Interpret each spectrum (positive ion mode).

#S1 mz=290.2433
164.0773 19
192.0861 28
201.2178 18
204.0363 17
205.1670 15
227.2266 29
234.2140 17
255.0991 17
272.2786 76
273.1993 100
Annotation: Tentative composition C17H33NNaO+. This ion alone may not settle the call. It comes off at 1338 s.

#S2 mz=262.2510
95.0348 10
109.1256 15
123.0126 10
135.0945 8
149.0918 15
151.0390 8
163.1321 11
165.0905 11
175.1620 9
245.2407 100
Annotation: Tentative composition C18H32N+. A better scan would help confirm this. Much of the strong signal is not assigned to this ion. It comes off at 1292 s.

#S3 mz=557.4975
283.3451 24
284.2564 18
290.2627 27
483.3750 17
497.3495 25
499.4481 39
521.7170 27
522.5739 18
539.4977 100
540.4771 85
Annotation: Tentative composition C34H66N2NaO2+. This ion alone may not settle the call. It comes off at 1355 s.

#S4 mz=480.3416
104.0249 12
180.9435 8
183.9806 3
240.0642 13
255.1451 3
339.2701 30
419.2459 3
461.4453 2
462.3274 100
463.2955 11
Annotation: Tentative composition C24H51NO6P+. A better scan would help confirm this. It comes off at 1250 s.

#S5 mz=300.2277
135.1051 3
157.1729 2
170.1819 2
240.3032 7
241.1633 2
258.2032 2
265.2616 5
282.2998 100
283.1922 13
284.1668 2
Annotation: The ion is C18H31NNaO+. This ion alone may not settle the call. Much of the strong signal is not assigned to this ion. It comes off at 1226 s.

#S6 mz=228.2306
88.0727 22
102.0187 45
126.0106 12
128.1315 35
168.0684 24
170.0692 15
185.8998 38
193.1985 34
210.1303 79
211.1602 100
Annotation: Tentative composition C14H30NO+. A better scan would help confirm this. Much of the strong signal is not assigned to this ion. It comes off at 1330 s.

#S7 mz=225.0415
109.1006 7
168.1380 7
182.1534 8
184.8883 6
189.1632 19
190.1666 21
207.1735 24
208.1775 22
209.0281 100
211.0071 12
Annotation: Unassigned. It comes off at 1276 s.

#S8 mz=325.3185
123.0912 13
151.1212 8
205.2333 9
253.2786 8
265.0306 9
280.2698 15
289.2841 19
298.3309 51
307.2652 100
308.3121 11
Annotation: Tentative composition C20H41N2O+. A better scan would help confirm this. Much of the strong signal is not assigned to this ion. It comes off at 1293 s.

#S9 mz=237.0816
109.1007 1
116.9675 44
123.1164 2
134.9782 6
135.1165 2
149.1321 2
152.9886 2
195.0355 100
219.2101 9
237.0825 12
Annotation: Probably not a sample metabolite as such: calcium adduct ion, CaC8H21O3S+. It comes off at 1269 s.

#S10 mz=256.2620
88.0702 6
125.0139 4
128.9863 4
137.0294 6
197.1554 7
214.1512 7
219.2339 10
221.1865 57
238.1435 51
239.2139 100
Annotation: Tentative composition C16H34NO+. A better scan would help confirm this. Much of the strong signal is not assigned to this ion. It comes off at 1324 s.

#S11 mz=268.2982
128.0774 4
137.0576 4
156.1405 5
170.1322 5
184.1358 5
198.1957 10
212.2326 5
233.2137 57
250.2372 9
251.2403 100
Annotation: Tentative composition C18H38N+. Much of the strong signal is not assigned to this ion. It comes off at 1311 s.

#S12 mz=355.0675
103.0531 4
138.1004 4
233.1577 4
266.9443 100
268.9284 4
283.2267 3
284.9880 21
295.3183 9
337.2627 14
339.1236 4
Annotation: Reads as inorganic or metal-containing ion. A better scan would help confirm this. It comes off at 1238 s.

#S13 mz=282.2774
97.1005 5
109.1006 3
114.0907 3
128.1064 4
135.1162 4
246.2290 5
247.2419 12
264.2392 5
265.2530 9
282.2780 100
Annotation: A weak lead: FA 18:1 amide, C18H35NO, [M+H]+. It comes off at 1358 s.
Fragment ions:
- 282.2780 precursor
- 247.2419 C18H31+
- 135.1162 C10H15+
- 128.1064 C7H14NO+
- 114.0907 C6H12NO+
- 109.1006 C8H13+
- 97.1005 C7H13+

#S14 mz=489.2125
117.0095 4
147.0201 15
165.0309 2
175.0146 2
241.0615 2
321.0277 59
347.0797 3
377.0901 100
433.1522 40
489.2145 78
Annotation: Tentative formulas, best first: C28H35NaO4P+ 0.18. Losses from the precursor: C4H8 to 433.1522. It comes off at 1244 s.

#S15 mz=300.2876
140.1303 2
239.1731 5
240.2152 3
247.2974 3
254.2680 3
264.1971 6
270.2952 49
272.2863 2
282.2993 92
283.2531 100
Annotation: The ion is C18H38NO2+. Much of the strong signal is not assigned to this ion. It comes off at 1356 s.

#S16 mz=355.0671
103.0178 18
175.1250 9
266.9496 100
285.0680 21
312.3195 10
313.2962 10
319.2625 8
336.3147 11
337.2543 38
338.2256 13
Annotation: Reads as siloxane background ion. A better scan would help confirm this. It comes off at 1319 s.

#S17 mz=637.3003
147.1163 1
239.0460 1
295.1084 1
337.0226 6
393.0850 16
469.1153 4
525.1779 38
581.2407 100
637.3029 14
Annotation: Tentative composition C33H51O8P2+. This ion alone may not settle the call. It comes off at 1367 s.
Fragment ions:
- 637.3029 precursor
- 581.2407 C29H43O8P2+
- 525.1779 C25H35O8P2+
- 469.1153 C21H27O8P2+
- 393.0850 C15H23O8P2+
- 337.0226 C11H15O8P2+

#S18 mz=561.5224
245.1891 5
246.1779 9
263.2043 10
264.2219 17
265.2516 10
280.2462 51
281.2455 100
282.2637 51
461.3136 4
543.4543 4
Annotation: Tentative composition C36H67N2O2+. What was isolated is the M+2 isotope of that ion. It comes off at 1283 s.

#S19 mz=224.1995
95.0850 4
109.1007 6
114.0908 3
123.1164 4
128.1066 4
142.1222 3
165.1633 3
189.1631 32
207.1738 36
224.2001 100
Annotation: A weak lead: FA 14:2 amide, C14H25NO, [M+H]+. It comes off at 1293 s.
Fragment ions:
- 224.2001 precursor
- 207.1738 C14H23O+
- 189.1631 C14H21+
- 165.1633 C12H21+
- 142.1222 C8H16NO+
- 128.1066 C7H14NO+
- 123.1164 C9H15+
- 114.0908 C6H12NO+
- 109.1007 C8H13+
- 95.0850 C7H11+

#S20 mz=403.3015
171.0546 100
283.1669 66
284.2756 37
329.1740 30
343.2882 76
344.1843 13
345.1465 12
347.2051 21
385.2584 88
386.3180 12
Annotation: Tentative composition C22H43O6+. A better scan would help confirm this. Much of the strong signal is not assigned to this ion. It comes off at 1326 s.

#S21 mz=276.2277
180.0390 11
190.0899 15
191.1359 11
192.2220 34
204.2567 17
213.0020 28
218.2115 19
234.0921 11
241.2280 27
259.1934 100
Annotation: The ion is C16H31NNaO+. This ion alone may not settle the call. Much of the strong signal is not assigned to this ion. It comes off at 1242 s.

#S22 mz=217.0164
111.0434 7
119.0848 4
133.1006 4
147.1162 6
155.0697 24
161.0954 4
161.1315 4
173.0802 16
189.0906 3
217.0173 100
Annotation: By mass alone: 111.0434 C6H7O2+. It comes off at 1317 s.

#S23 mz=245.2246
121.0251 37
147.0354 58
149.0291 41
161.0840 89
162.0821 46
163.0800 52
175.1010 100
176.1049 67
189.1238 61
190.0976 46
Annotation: Tentative composition C18H29+. This ion alone may not settle the call. Much of the strong signal is not assigned to this ion. It comes off at 1282 s.

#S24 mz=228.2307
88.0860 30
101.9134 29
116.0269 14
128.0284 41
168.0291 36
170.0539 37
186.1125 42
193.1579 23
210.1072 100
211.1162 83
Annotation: Tentative composition C14H30NO+. Much of the strong signal is not assigned to this ion. It comes off at 1268 s.

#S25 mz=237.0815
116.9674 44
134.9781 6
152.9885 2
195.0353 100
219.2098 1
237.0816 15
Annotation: Probably not a sample metabolite as such: calcium adduct ion, CaC8H21O3S+. It comes off at 1332 s.

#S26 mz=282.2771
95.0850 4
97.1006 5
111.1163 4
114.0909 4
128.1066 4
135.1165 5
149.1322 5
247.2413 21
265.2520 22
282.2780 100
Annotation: A weak lead: FA 18:1 amide, C18H35NO, [M+H]+. It comes off at 1233 s.
Fragment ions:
- 282.2780 precursor
- 265.2520 C18H33O+
- 247.2413 C18H31+
- 149.1322 C11H17+
- 135.1165 C10H15+
- 128.1066 C7H14NO+
- 114.0909 C6H12NO+
- 111.1163 C8H15+
- 97.1006 C7H13+
- 95.0850 C7H11+

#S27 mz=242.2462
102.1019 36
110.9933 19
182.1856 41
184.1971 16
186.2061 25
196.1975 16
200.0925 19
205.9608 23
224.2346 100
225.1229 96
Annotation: Tentative composition C15H32NO+. Much of the strong signal is not assigned to this ion. It comes off at 1336 s.

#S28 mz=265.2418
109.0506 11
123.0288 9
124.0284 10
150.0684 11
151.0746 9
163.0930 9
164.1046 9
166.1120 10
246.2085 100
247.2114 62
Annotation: Unknown. It comes off at 1290 s.

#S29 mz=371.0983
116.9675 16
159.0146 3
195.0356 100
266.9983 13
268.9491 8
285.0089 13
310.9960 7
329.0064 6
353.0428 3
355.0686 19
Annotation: Reads as siloxane background ion. A better scan would help confirm this. It comes off at 1315 s.

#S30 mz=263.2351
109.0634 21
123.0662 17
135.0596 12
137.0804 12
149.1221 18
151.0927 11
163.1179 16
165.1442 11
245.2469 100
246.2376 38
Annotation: The ion is C18H31O+. A better scan would help confirm this. Much of the strong signal is not assigned to this ion. It comes off at 1339 s.

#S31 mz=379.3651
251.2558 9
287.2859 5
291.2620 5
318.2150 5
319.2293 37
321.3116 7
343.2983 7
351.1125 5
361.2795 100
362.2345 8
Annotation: Tentative composition C24H47N2O+. A better scan would help confirm this. Much of the strong signal is not assigned to this ion. It comes off at 1297 s.

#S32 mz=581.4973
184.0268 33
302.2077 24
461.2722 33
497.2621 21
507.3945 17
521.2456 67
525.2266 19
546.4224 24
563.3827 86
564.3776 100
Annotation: Tentative composition C36H66N2NaO2+. This ion alone may not settle the call. Much of the strong signal is not assigned to this ion. It comes off at 1285 s.

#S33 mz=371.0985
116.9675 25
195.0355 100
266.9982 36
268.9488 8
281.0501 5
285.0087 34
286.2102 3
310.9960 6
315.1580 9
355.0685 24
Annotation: Reads as siloxane background ion. It comes off at 1238 s.

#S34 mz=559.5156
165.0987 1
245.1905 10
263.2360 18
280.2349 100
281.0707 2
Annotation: Tentative composition C36H67N2O2+. This ion alone may not settle the call. Much of the strong signal is not assigned to this ion. It comes off at 1280 s.

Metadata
Sample origin: Homo sapiens
MS platform: LTQ Orbitrap Velos
Time: 7 hours
Material: Calu-3 2B4 cells
Method: lipidomics, positive mode
Treatment: mock infection
Study: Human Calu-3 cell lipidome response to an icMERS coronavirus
